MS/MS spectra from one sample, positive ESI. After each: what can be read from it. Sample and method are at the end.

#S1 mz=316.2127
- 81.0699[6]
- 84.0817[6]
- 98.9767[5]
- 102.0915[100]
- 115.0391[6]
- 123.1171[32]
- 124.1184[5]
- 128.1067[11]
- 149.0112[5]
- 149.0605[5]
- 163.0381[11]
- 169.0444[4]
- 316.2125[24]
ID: Ion C16H30NO5+, likely [M+H]+ of C16H29NO5; structure open. Likely class: Fatty Acyls. RT 2.3 min.
Peak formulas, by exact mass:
  316.2125 precursor
  149.0605 C9H9O2+
  128.1067 C7H14NO+
  123.1171 C9H15+
  115.0391 C5H7O3+
  102.0915 C5H12NO+
  84.0817 C5H10N+
  81.0699 C6H9+
Possible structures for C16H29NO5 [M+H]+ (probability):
  COC(=O)CCC(=O)OCCN1C(C)(C)CC(O)CC1(C)C: 0.21
  COC(=O)CCC(=O)OC1CC(C)(C)N(CCO)C(C)(C)C1 (in silico): 0.06
  not listed: 0.73

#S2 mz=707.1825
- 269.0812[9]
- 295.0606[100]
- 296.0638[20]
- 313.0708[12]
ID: Tentatively O=C(OC1CC(O)(C(=O)O)CC(O)C1O)C1=Cc2cc(O)c(O)cc2C(c2ccc(O)c(O)c2)C1C(=O)OC1CC(O)(C(=O)O)CC(O)C1O (C32H34O18, [M+H]+). Likely class: Aryltetralin lignans. RT 2.3 min.
Peak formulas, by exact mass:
  313.0708 C17H13O6+
  295.0606 C17H11O5+
  269.0812 C16H13O4+
Possible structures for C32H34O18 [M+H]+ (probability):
  O=C(OC1CC(O)(C(=O)O)CC(O)C1O)C1=Cc2cc(O)c(O)cc2C(c2ccc(O)c(O)c2)C1C(=O)OC1CC(O)(C(=O)O)CC(O)C1O: 0.51
  O=C(C=Cc1cc(O)c2c(c1)C(c1ccc(O)c(O)c1)C(C(=O)OC1CC(O)(C(=O)O)CC(O)C1O)O2)OC1CC(O)(C(=O)O)CC(O)C1O: 0.04
  O=C(C=Cc1ccc(O)c2c1C(C(=O)OC1CC(O)(C(=O)O)CC(O)C1O)C(c1ccc(O)c(O)c1)O2)OC1CC(O)(C(=O)O)CC(O)C1O: 0.04
  O=C(C=Cc1cc(O)c2c(c1)C(C(=O)OC1CC(O)(C(=O)O)CC(O)C1O)C(c1ccc(O)c(O)c1)O2)OC1CC(O)(C(=O)O)CC(O)C1O: 0.03
  not listed: 0.38

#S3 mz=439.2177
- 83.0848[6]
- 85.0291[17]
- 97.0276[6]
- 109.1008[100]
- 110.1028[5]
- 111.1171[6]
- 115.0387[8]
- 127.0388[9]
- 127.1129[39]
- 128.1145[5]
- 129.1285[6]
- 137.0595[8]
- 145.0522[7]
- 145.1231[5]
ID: Ion C19H35O11+, likely [M+H]+ of C19H34O11; structure open. Likely class: Fatty Acyls. RT 2.9 min.
Peak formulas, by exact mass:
  145.1231 C8H17O2+
  137.0595 C8H9O2+
  129.1285 C8H17O+
  127.1129 C8H15O+
  127.0388 C6H7O3+
  115.0387 C5H7O3+
  111.1171 C8H15+
  109.1008 C8H13+
  85.0291 C4H5O2+
  83.0848 C6H11+

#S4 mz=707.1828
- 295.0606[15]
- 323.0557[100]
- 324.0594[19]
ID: Best ion formula, uncertain: C32H35O18+. RT 2.9 min.
Peak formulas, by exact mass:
  323.0557 C18H11O6+
  295.0606 C17H11O5+

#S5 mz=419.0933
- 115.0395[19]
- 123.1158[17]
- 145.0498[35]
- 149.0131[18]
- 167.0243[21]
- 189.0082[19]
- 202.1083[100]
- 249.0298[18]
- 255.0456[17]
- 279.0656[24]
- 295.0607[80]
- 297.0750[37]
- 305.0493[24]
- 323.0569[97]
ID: Reads as metal adduct ion. RT 3.0 min.

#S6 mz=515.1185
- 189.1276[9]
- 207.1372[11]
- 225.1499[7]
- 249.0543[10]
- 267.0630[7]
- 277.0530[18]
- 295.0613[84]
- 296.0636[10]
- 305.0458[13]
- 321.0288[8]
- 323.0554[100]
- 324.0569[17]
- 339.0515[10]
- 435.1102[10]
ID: Ion C25H23O12+, likely [M+H]+ of C25H22O12; structure open. RT 3.0 min.
Peak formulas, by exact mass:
  435.1102 C24H19O8+ loss of CH4O4
  339.0515 C18H11O7+
  323.0554 C18H11O6+
  295.0613 C17H11O5+
  249.0543 C16H9O3+
  189.1276 C13H17O+

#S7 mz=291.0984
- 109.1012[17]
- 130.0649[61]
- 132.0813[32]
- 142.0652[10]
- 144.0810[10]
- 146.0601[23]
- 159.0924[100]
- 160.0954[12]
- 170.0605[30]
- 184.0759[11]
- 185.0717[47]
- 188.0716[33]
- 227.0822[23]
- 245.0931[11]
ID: Tentatively Malonyltryptophan, O=C(O)CC(=O)NC(Cc1c[nH]c2ccccc12)C(=O)O (C14H14N2O5, [M+H]+). Likely class: Carboxylic acids and derivatives. RT 3.1 min.
Peak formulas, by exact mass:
  245.0931 C13H13N2O3+ loss of CH2O2
  227.0822 C13H11N2O2+ loss of CH2O2 + H2O
  188.0716 C11H10NO2+
  185.0717 C11H9N2O+
  184.0759 C12H10NO+
  170.0605 C11H8NO+
  159.0924 C10H11N2+
  146.0601 C9H8NO+
  144.0810 C10H10N+
  142.0652 C10H8N+
  132.0813 C9H10N+
  130.0649 C9H8N+
Possible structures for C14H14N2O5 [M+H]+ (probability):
  Malonyltryptophan, O=C(O)CC(=O)NC(Cc1c[nH]c2ccccc12)C(=O)O: 0.66
  not listed: 0.34

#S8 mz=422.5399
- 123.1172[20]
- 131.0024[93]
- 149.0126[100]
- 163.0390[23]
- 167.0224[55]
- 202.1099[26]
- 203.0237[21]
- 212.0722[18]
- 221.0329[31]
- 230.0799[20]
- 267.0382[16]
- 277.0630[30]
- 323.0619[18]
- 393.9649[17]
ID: By mass alone: 123.1172 C9H15+. RT 3.2 min.

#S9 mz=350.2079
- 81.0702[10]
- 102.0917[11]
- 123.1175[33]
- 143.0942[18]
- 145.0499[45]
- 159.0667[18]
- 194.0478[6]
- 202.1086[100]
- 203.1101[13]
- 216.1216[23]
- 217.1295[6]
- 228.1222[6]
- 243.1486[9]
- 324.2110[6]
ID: Ion C18H28N3O4+, likely [M+H]+ of C18H27N3O4; structure open. A better scan would help confirm this. RT 3.2 min.
Peak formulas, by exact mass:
  243.1486 C15H19N2O+
  228.1222 C11H18NO4+
  202.1086 C9H16NO4+
  145.0499 C6H9O4+
  123.1175 C9H15+
  102.0917 C5H12NO+
  81.0702 C6H9+

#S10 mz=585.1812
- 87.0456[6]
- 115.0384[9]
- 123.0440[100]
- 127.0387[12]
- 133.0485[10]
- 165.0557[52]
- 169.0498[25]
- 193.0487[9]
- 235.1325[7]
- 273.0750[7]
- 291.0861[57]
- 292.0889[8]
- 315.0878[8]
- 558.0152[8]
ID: Tentatively 3-hydroxyphloretin 2'-O-xylosylglucoside, O=C(CCc1ccc(O)c(O)c1)c1c(O)cc(O)cc1OC1OC(COC2OCC(O)C(O)C2O)C(O)C(O)C1O or a related isomer (C26H32O15, [M+H]+). Likely class: Flavonoids. RT 3.3 min.
Peak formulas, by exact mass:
  315.0878 C17H15O6+
  291.0861 C15H15O6+
  273.0750 C15H13O5+
  235.1325 C14H19O3+
  169.0498 C8H9O4+
  165.0557 C9H9O3+
  127.0387 C6H7O3+
  123.0440 C7H7O2+
  115.0384 C5H7O3+

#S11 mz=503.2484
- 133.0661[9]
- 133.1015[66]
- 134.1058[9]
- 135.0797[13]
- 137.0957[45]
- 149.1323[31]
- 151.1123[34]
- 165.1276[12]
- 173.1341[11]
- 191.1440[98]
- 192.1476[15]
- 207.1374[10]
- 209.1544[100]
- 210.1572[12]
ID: Tentatively CC1=C(C=CC(C)OC2OC(COC3OCC(O)C(O)C3O)C(O)C(O)C2O)C(C)(C)CC(=O)C1 or a related isomer (C24H38O11, [M+H]+). Likely class: Fatty Acyls. RT 3.4 min.
Peak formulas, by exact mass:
  209.1544 C13H21O2+
  207.1374 C13H19O2+
  191.1440 C13H19O+
  165.1276 C11H17O+
  151.1123 C10H15O+
  149.1323 C11H17+
  137.0957 C9H13O+
  133.1015 C10H13+
  133.0661 C9H9O+
Possible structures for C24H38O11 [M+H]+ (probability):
  CC1=C(C=CC(C)OC2OC(COC3OCC(O)C(O)C3O)C(O)C(O)C2O)C(C)(C)CC(=O)C1: 0.25
  CC1=CC(=O)CC(C)(C)C1C=CC(C)OC1OC(COC2OC(CO)C(O)C2O)C(O)C(O)C1O: 0.07
  CC1=C(C=CC(C)OC2OC(CO)C(O)C(O)C2OC2OCC(O)(CO)C2O)C(C)(C)CC(=O)C1: 0.05
  3-Oxo-alpha-ionol 9-[apiosyl-(1->6)-glucoside], CC1=CC(=O)CC(C)(C)C1C=CC(C)OC1OC(COC2OCC(O)(CO)C2O)C(O)C(O)C1O: 0.03
  not listed: 0.60

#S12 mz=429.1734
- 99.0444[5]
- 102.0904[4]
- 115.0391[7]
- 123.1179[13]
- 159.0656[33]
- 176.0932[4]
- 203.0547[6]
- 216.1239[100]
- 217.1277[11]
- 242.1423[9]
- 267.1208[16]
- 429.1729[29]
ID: Ion formula C18H30NaO10+; adduct and structure open. A better scan would help confirm this. Some main peaks are unassigned, so the spectrum may be mixed. RT 3.4 min.

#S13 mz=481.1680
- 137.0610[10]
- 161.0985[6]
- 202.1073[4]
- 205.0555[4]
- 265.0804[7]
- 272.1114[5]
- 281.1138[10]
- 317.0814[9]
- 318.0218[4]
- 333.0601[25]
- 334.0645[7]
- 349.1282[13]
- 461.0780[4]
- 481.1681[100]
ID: Tentatively Gein, C=CCc1ccc(OC2OC(COC3OCC(O)C(O)C3O)C(O)C(O)C2O)c(OC)c1 or a related isomer (C21H30O11, [M+Na]+). A better scan would help confirm this. RT 3.5 min.
Peak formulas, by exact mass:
  481.1681 precursor
  333.0601 C14H14NaO8+
  281.1138 C16H18NaO3+
  137.0610 C8H9O2+
Possible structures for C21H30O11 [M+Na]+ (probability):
  Gein, C=CCc1ccc(OC2OC(COC3OCC(O)C(O)C3O)C(O)C(O)C2O)c(OC)c1: 0.12
  Eugenol O-[a-Arabinofuranosyl-(1->6)-b-glucopyranoside], C=CCc1ccc(OC2OC(COC3OC(CO)C(O)C3O)C(O)C(O)C2O)c(OC)c1: 0.07
  2-Methoxy-4-allylphenyl 6-O-apio-furanosyl-glucopyranoside, C=CCc1ccc(OC2OC(COC3OCC(O)(CO)C3O)C(O)C(O)C2O)c(OC)c1: 0.07
  not listed: 0.74

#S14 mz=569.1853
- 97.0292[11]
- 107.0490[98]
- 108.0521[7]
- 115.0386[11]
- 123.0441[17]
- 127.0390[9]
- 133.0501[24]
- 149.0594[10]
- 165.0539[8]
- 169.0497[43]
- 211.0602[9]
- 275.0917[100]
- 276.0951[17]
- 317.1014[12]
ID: Ion C26H33O14+, likely [M+H]+ of C26H32O14; structure open. RT 3.5 min.
Peak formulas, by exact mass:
  317.1014 C17H17O6+
  275.0917 C15H15O5+
  211.0602 C10H11O5+
  169.0497 C8H9O4+
  149.0594 C9H9O2+
  133.0501 C5H9O4+
  127.0390 C6H7O3+
  123.0441 C7H7O2+
  115.0386 C5H7O3+
  107.0490 C7H7O+
  97.0292 C5H5O2+
Possible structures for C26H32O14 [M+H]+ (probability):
  O=C(CCc1ccc(O)cc1)c1c(O)cc(O)cc1OC1OC(COC2OCC(O)C(O)C2O)C(O)C(O)C1O: 0.30
  Phloretin xylosyl-galactoside, O=C(CCc1ccc(O)cc1)c1c(O)cc(O)cc1OC1OC(CO)C(O)C(O)C1OC1OC(CO)C(O)C1O: 0.04
  not listed: 0.66

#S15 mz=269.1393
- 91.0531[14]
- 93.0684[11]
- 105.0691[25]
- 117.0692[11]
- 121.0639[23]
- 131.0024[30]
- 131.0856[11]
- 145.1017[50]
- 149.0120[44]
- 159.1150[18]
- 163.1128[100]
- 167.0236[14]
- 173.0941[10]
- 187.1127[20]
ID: Ion C14H21O5+, likely [M+H]+ of C14H20O5; structure open. A better scan would help confirm this. RT 3.6 min.
Peak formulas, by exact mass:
  187.1127 C13H15O+ loss of CH6O4
  163.1128 C11H15O+
  145.1017 C11H13+
  131.0856 C10H11+
  117.0692 C9H9+

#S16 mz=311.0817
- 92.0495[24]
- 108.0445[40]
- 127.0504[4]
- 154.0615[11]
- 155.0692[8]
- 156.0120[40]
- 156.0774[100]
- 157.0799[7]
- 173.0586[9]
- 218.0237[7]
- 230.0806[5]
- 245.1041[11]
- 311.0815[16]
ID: [M+H]+ of C12H14N4O4S, probably Sulfadimethoxine, COc1cc(NS(=O)(=O)c2ccc(N)cc2)nc(OC)n1. Likely class: Benzene and substituted derivatives. RT 3.9 min.
Peak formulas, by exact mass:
  311.0815 precursor
  245.1041 C12H13N4O2+ loss of H2O2S
  218.0237 C6H8N3O4S+ loss of C6H7N
  156.0774 C6H10N3O2+
  156.0120 C6H6NO2S+
  154.0615 C6H8N3O2+
  127.0504 C5H7N2O2+
  108.0445 C6H6NO+
  92.0495 C6H6N+
Possible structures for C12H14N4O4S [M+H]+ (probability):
  Sulfadimethoxine, COc1cc(NS(=O)(=O)c2ccc(N)cc2)nc(OC)n1: 0.79
  sulphamoprine, COc1cc(OC)nc(NS(=O)(=O)c2ccc(N)cc2)n1: 0.09
  Sulfadoxine, COc1ncnc(NS(=O)(=O)c2ccc(N)cc2)c1OC: 0.05
  not listed: 0.07

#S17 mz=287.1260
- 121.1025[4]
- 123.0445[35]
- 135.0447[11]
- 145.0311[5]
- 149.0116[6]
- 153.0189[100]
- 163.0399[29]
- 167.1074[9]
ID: Best ion formula, uncertain: C15H20NaO4+. A better scan would help confirm this. RT 4.0 min.
Peak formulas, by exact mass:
  167.1074 C10H15O2+
  163.0399 C9H7O3+
  153.0189 C7H5O4+
  135.0447 C8H7O2+
  123.0445 C7H7O2+

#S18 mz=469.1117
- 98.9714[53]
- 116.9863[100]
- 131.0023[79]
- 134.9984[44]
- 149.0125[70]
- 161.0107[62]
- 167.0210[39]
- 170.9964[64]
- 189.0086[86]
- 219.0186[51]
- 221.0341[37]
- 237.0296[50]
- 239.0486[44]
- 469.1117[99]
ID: Ion formula C22H22NaO10+; adduct and structure open. This ion alone may not settle the call. Some main peaks are unassigned, so the spectrum may be mixed. RT 4.6 min.

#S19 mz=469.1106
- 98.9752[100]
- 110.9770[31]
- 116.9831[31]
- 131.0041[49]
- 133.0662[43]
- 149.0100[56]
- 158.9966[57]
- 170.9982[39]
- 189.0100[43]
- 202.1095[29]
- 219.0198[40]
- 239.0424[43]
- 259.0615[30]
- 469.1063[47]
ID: Formula candidates: C20H25N2O7S2+ (85% of fragment height). RT 4.9 min.

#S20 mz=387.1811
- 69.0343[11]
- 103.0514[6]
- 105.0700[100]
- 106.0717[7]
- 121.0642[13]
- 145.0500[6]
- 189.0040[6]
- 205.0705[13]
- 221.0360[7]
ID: Ion C22H27O6+, likely [M+H]+ of C22H26O6; structure open. RT 5.3 min.
Peak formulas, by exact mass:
  205.0705 C8H13O6+
  145.0500 C6H9O4+
  121.0642 C8H9O+
  105.0700 C8H9+
  69.0343 C4H5O+
Possible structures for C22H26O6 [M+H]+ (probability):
  Cc1ccc(C2OC3COC(c4ccc(C)cc4)OC3C(C(O)CO)O2)cc1: 0.51
  Cc1ccc(C2OCC(C3OC(c4ccc(C)cc4)OC3C(O)CO)O2)cc1: 0.05
  Cc1ccc(C2OCC(C(O)C(O)C3COC(c4ccc(C)cc4)O3)O2)cc1: 0.04
  not listed: 0.40

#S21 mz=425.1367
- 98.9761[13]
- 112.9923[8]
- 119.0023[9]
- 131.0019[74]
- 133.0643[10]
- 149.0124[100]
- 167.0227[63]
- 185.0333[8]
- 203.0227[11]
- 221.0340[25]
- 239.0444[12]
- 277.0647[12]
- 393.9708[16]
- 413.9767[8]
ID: Ion formula C22H26KO6+; adduct and structure open. This ion alone may not settle the call. Some main peaks are unassigned, so the spectrum may be mixed. RT 5.3 min.

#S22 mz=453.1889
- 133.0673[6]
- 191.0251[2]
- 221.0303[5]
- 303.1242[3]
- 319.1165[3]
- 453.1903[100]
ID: Ion formula C24H30NaO7+; adduct and structure open. This ion alone may not settle the call. RT 5.5 min.

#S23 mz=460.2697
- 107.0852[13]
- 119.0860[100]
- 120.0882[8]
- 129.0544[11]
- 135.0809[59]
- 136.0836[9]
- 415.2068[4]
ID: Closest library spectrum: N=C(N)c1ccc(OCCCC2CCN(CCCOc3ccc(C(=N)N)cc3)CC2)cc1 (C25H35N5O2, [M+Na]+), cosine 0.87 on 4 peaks; too weak to name it. By mass alone: 135.0809 C9H11O+, 119.0860 C9H11+, 107.0852 C8H11+. RT 5.8 min.

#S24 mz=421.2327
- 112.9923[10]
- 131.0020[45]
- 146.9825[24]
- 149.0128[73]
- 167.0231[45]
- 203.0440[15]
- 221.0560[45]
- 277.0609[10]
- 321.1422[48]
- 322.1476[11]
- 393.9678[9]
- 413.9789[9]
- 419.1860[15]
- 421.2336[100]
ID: [M+Na]+ of C18H39O7P, probably Tri(butoxyethyl)phosphate, CCCCOCCOP(=O)(OCCOCCCC)OCCOCCCC. Likely class: Organic phosphoric acids and derivatives. RT 6.8 min.
Peak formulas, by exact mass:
  421.2336 precursor
  221.0560 C6H15NaO5P+
  203.0440 C6H13NaO4P+
  146.9825 C2H5NaO4P+
Possible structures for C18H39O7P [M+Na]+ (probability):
  Tri(butoxyethyl)phosphate, CCCCOCCOP(=O)(OCCOCCCC)OCCOCCCC: 0.87
  not listed: 0.13

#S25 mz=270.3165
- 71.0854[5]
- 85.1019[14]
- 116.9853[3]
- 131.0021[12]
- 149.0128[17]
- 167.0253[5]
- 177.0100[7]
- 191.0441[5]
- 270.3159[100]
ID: Ion formula C18H40N+; adduct and structure open. RT 7.4 min.

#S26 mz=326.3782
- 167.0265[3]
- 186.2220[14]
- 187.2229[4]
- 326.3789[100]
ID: [M]+ of C22H48N; probably Didecyl-dimethylammonium, CCCCCCCCCC[N+](C)(C)CCCCCCCCCC or a near isomer. Likely class: Organonitrogen compounds. RT 7.5 min.
Peak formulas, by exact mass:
  326.3789 precursor
  186.2220 C12H28N+
Possible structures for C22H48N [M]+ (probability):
  Didecyl-dimethylammonium, CCCCCCCCCC[N+](C)(C)CCCCCCCCCC: 0.88
  not listed: 0.12

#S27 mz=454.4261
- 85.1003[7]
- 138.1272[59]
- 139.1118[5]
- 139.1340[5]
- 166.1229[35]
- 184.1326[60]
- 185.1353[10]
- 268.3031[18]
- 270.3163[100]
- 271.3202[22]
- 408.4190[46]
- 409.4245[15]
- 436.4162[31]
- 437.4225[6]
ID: Tentatively 10-(octadecylamino)-10-oxodecanoic acid, CCCCCCCCCCCCCCCCCCNC(=O)CCCCCCCCC(=O)O or a related isomer (C28H55NO3, [M+H]+). Likely class: Fatty Acyls. RT 9.3 min.
Peak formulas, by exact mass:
  436.4162 C28H54NO2+ loss of H2O
  408.4190 C27H54NO+ loss of CH2O2
  270.3163 C18H40N+
  184.1326 C10H18NO2+
  166.1229 C10H16NO+
  139.1118 C9H15O+
  138.1272 C9H16N+
Possible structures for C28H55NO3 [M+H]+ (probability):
  10-(octadecylamino)-10-oxodecanoic acid, CCCCCCCCCCCCCCCCCCNC(=O)CCCCCCCCC(=O)O: 0.69
  not listed: 0.31

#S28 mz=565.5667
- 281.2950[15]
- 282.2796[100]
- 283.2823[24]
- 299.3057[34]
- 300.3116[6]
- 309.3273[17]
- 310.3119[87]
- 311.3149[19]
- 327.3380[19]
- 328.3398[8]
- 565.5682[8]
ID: [M+H]+ of C36H72N2O2; probably N-[2-(hexadecanoylamino)ethyl]octadecanamide, CCCCCCCCCCCCCCCCCC(=O)NCCNC(=O)CCCCCCCCCCCCCCC or a near isomer. Likely class: Fatty Acyls. RT 9.8 min.
Peak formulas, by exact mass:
  565.5682 precursor
  327.3380 C20H43N2O+
  310.3119 C20H40NO+
  309.3273 C20H41N2+
  299.3057 C18H39N2O+
  282.2796 C18H36NO+
  281.2950 C18H37N2+
Possible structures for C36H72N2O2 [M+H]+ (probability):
  N-[2-(hexadecanoylamino)ethyl]octadecanamide, CCCCCCCCCCCCCCCCCC(=O)NCCNC(=O)CCCCCCCCCCCCCCC: 0.73
  not listed: 0.27

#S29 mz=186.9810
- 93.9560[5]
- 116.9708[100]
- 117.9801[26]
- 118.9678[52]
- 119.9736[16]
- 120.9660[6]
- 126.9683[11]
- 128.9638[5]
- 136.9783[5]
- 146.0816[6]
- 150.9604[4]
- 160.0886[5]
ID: Reads as inorganic or metal-containing ion. RT 10.2 min.

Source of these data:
Sample origin: Malus domestica
Mass spectrometer: maXis
Extract: ethanol-water (9:1)
Method: maXis Impact HD, C18, positive
Material: apple cider
Strain: Fuji
Keywords: apple cider
